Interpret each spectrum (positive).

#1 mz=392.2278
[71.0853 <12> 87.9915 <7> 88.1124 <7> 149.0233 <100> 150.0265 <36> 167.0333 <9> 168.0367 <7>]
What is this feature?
Tentative composition C18H34NO8+. Another ion of the same compound would help confirm this. The spectrum may be mixed. It comes off at 13.3 min. Energy setting: 30.
Peaks: 71.0853 = C5H11+; 88.1124 = C5H14N+; 149.0233 = C8H5O3+; 167.0333 = C8H7O4+

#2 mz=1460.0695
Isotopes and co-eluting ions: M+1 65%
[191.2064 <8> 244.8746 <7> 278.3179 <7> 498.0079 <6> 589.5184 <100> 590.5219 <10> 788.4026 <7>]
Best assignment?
Tentative composition C80H153N2O16P2+. Another ion of the same compound would help confirm this. Some main peaks are unassigned, so the spectrum may be mixed. It comes off at 13.2 min. Energy setting: 30.

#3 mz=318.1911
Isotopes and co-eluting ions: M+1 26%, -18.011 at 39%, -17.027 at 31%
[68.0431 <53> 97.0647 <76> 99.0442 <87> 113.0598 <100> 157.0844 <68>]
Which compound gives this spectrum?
Ion C15H28NO6+, likely [M+NH4]+ of C15H24O6; structure open. A better scan would help confirm this. It comes off at 13.2 min. Energy setting: 30.
Peaks: 97.0647 = C6H9O+; 99.0442 = C5H7O2+; 113.0598 = C6H9O2+

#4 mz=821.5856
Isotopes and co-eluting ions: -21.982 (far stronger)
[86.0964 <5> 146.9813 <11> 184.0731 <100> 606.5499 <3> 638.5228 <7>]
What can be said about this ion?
Tentative composition C47H83NO8P+. It comes off at 13.2 min. Energy setting: 30.

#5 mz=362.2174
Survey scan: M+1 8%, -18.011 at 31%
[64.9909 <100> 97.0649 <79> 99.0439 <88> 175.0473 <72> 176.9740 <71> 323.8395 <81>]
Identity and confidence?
The ion is C17H32NO7+. A better scan would help confirm this. Some main peaks are unassigned, so the spectrum may be mixed. It comes off at 13.3 min. Energy setting: 30.

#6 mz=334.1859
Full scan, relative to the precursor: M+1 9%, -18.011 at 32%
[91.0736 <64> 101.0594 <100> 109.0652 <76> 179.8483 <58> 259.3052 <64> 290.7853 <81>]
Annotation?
The ion is C15H28NO7+. A better scan would help confirm this. Some main peaks are unassigned, so the spectrum may be mixed. It comes off at 13.2 min. Energy setting: 30.

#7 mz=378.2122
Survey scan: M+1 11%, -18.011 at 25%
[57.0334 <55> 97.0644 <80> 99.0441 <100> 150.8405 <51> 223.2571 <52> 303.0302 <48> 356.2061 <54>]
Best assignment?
The ion is C17H32NO8+. A better scan would help confirm this. It comes off at 13.2 min. Energy setting: 30.
Peaks: 57.0334 = C3H5O+; 97.0644 = C6H9O+; 99.0441 = C5H7O2+

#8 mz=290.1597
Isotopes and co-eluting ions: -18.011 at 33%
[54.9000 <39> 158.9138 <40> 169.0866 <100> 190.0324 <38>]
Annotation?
The ion is C13H24NO6+. A better scan would help confirm this. Some main peaks are unassigned, so the spectrum may be mixed. It comes off at 13.2 min. Energy setting: 30.

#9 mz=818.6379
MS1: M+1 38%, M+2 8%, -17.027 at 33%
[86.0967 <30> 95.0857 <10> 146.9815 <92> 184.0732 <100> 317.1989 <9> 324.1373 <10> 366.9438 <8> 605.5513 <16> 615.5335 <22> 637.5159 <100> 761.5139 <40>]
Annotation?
Low-mass fragments fit 95.0857 C7H11+, 86.0967 C5H12N+. No confident formula. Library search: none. It comes off at 13.3 min. Energy setting: 30.

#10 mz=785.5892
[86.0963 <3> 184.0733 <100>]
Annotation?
Ion C44H83NO8P+, likely [M+H]+ of C44H82NO8P; structure open. Likely class: Glycerophospholipids. The selected precursor is its M+1 isotope peak. The spectrum may be mixed. It comes off at 13.3 min. Energy setting: 30.

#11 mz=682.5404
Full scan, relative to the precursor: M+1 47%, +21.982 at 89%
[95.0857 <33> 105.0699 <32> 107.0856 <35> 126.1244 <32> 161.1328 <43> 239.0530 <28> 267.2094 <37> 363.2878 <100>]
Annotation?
Ion C43H72NO5+, likely [M+NH4]+ of C43H68O5; structure open. It comes off at 13.2 min. Energy setting: 30.
Peaks: 95.0857 = C7H11+; 105.0699 = C8H9+; 107.0856 = C8H11+; 161.1328 = C12H17+; 267.2094 = C20H27+; 363.2878 = C23H39O3+

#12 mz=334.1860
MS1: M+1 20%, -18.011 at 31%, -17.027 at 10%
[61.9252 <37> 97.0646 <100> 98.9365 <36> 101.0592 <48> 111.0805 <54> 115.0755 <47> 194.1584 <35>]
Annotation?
The ion is C15H28NO7+. A better scan would help confirm this. It comes off at 13.3 min. Energy setting: 30.
Peaks: 97.0646 = C6H9O+; 101.0592 = C5H9O2+; 111.0805 = C7H11O+; 115.0755 = C6H11O2+

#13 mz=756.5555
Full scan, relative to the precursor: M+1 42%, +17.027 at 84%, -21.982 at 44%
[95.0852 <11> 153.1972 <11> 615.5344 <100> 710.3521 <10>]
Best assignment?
The ion is C42H79NO8P+. Likely class: Glycerophospholipids. A better scan would help confirm this. It comes off at 13.2 min. Energy setting: 30.
Peaks: 95.0852 = C7H11+; 615.5344 = C40H71O4+

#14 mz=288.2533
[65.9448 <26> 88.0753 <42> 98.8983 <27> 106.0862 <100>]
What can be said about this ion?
Tentatively Lauryl diethanolamide, CCCCCCCCCCCC(=O)N(CCO)CCO or a related isomer (C16H33NO3, [M+H]+). The spectrum may be mixed. It comes off at 13.2 min. Energy setting: 30.
Peaks: 88.0753 = C4H10NO+; 106.0862 = C4H12NO2+
Candidates for C16H33NO3 [M+H]+, with the chance of each: Lauryl diethanolamide, CCCCCCCCCCCC(=O)N(CCO)CCO, p=0.32; not listed, p=0.68

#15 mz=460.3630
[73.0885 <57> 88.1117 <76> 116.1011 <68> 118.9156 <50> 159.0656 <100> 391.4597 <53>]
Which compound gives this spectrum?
The ion is C25H50NO6+. A better scan would help confirm this. The spectrum may be mixed. It comes off at 13.3 min. Energy setting: 30.
Peaks: 159.0656 = C7H11O4+

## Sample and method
Mass spectrometer: Thermo Orbitrap ID-X Tribrid
Sample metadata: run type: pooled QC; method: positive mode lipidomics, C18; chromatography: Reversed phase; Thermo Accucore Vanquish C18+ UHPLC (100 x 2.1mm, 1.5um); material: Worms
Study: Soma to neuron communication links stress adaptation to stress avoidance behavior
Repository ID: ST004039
